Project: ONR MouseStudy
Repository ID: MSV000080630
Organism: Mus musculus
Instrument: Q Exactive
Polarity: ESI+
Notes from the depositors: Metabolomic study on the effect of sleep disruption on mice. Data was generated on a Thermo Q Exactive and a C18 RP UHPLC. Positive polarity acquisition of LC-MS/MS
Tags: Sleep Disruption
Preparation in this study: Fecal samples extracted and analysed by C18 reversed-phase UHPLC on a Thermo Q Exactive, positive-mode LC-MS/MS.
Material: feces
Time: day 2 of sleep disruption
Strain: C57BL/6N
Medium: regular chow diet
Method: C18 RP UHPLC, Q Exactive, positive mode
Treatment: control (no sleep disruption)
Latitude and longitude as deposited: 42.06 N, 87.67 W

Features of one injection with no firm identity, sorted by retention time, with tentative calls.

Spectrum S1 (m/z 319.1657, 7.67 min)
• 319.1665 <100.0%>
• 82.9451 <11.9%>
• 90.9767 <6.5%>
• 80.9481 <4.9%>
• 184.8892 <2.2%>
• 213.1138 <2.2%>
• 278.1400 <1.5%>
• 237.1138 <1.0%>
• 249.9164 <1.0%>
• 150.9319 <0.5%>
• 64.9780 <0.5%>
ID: Ion formula probably C18H19N6+. This ion alone may not settle the call.

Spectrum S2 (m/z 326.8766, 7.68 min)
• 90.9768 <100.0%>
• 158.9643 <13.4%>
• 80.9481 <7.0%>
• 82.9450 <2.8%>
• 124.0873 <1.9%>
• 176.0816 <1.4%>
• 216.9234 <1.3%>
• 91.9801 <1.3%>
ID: Reads as inorganic or metal-containing ion. Confidence 0.80.

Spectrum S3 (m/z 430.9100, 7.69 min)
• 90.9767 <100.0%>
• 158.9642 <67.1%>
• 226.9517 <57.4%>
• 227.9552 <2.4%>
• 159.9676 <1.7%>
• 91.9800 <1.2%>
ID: Reads as inorganic or metal-containing ion. Confidence 0.80.

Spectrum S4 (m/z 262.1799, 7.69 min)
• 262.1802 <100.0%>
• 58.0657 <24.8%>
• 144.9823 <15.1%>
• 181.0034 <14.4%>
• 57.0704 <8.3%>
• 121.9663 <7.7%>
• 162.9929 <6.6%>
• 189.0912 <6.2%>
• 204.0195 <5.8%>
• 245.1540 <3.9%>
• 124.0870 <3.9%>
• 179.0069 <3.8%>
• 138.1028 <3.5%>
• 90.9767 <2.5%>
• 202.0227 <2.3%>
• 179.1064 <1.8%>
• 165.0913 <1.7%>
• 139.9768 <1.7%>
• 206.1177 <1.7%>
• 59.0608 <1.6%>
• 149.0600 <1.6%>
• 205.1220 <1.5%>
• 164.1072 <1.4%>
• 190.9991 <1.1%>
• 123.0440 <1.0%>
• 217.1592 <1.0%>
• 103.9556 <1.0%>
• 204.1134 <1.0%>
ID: Composition C16H24NO2+; not identified further. A better scan would help confirm this.

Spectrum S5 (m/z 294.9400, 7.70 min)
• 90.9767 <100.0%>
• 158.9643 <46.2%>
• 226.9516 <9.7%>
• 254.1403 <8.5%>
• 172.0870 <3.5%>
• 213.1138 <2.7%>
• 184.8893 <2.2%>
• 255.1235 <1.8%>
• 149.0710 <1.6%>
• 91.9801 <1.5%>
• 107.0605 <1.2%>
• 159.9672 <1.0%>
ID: Reads as inorganic or metal-containing ion. Confidence 0.80.

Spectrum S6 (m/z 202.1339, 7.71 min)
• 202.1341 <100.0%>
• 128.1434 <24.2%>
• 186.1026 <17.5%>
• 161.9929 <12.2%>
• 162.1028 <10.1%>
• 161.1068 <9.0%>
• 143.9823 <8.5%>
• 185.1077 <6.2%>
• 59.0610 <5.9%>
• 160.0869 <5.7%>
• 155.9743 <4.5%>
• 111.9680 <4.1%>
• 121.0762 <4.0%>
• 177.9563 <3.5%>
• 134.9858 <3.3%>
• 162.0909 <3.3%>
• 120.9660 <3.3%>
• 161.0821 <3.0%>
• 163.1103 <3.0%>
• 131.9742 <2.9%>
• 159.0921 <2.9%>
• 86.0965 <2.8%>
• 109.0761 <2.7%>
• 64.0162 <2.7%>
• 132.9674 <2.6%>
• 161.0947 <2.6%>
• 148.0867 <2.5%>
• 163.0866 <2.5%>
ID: Ion formula probably C12H16N3+.

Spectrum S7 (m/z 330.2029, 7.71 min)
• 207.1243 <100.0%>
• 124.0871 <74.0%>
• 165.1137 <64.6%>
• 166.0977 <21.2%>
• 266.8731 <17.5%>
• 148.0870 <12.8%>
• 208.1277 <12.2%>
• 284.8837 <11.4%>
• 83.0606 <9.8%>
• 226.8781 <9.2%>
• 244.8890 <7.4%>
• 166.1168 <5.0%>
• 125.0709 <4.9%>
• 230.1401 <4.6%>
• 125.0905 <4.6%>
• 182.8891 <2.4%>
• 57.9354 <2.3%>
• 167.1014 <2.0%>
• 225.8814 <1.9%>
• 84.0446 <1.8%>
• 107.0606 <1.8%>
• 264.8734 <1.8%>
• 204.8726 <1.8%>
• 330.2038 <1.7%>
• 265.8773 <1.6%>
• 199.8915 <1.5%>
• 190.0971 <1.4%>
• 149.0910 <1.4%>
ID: Small ions: 83.0606 C4H7N2+. Formula candidates: C15H28N3O5+ (score 0.13, explains 69%). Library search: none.

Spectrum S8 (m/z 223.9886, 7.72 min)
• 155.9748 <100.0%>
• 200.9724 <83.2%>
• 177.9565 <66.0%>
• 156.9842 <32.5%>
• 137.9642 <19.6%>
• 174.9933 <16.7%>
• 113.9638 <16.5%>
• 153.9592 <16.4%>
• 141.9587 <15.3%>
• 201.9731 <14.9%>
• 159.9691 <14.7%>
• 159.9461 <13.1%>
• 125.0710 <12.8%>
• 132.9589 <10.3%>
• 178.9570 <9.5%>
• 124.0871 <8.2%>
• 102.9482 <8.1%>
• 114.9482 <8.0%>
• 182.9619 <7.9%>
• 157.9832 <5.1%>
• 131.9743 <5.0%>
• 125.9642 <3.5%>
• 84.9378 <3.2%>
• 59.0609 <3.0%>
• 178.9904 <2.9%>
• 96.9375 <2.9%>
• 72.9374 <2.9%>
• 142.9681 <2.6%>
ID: Reads as inorganic or metal-containing ion. Confidence 0.80.

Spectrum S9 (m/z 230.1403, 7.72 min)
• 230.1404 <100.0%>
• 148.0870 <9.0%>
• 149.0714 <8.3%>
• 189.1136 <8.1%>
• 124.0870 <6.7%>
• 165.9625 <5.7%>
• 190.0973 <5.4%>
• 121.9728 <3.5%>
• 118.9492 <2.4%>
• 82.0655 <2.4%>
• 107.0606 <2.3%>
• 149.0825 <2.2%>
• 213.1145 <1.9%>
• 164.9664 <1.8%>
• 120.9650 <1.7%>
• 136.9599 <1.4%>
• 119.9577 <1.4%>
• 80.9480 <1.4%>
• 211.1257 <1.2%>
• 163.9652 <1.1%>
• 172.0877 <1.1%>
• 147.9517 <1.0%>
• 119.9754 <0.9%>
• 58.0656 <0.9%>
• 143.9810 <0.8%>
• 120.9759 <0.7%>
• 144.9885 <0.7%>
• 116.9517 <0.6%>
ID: Composition C12H16N5+; not identified further.

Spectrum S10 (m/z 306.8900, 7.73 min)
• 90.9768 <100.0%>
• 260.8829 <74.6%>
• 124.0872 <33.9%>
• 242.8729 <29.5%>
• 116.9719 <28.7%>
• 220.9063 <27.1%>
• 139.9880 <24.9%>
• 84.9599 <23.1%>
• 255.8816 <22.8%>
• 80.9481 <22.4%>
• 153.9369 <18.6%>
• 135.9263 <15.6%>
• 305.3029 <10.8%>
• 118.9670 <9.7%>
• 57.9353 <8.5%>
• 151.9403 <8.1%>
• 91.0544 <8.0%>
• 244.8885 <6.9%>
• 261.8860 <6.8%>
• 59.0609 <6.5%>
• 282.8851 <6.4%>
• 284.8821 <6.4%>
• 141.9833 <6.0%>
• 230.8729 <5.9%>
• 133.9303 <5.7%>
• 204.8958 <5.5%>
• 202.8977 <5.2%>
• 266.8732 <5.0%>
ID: Reads as inorganic or metal-containing ion. Confidence 0.80.

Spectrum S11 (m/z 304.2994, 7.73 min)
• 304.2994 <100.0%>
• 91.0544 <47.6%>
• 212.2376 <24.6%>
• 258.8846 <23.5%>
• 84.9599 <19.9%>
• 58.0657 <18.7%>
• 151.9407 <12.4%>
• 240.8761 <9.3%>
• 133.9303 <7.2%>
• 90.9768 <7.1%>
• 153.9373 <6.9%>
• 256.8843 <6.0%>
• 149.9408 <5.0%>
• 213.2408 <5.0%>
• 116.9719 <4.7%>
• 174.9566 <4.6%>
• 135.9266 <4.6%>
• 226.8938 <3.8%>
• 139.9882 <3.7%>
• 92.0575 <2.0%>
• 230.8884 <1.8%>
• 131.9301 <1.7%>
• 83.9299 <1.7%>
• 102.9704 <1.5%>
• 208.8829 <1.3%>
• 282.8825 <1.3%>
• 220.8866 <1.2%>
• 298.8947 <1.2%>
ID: Likely Benzododecinium, CCCCCCCCCCCC[N+](C)(C)Cc1ccccc1 or a close isomer (C21H38N, [M]+).

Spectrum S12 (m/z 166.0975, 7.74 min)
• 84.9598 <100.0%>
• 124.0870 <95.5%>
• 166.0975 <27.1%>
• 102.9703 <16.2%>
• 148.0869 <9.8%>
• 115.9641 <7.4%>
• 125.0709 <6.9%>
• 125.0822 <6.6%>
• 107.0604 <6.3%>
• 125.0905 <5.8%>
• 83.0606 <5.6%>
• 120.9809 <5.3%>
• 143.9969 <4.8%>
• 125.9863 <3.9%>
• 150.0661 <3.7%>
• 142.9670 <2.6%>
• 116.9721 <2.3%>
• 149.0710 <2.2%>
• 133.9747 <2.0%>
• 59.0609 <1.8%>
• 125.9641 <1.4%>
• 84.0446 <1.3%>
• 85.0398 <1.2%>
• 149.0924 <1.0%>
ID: Ion formula probably C8H12N3O+.

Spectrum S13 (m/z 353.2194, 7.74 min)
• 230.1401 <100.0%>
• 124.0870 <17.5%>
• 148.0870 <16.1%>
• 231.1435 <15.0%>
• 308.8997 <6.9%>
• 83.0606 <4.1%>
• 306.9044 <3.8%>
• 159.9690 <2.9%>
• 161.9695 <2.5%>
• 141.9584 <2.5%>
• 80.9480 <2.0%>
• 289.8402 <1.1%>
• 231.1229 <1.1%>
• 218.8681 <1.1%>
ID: Likely magnesium adduct ion: MgC13H35N3O4S+. Confidence 0.71.

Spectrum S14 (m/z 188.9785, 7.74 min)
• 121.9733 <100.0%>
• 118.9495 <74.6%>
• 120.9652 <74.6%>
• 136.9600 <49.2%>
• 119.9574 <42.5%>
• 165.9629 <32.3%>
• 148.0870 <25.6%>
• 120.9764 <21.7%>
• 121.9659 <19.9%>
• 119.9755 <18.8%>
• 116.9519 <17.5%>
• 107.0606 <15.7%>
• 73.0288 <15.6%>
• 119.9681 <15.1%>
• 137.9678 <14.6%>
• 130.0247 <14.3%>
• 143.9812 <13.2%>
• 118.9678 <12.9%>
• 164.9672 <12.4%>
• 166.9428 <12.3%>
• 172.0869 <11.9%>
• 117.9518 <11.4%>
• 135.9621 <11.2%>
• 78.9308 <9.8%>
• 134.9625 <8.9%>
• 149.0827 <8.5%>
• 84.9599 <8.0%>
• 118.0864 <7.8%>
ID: Reads as inorganic or metal-containing ion. Confidence 0.80.

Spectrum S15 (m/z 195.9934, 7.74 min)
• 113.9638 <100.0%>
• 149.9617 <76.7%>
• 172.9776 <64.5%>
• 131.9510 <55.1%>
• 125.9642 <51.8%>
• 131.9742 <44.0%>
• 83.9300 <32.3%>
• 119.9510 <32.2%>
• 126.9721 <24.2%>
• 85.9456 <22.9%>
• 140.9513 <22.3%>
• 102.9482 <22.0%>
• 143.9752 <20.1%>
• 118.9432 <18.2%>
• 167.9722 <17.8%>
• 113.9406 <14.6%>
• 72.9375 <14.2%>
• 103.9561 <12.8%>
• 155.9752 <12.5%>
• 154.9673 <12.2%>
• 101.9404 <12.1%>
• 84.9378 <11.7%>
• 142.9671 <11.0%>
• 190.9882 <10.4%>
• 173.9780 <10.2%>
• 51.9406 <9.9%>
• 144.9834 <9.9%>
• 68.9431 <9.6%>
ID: Reads as inorganic or metal-containing ion. Confidence 0.80.
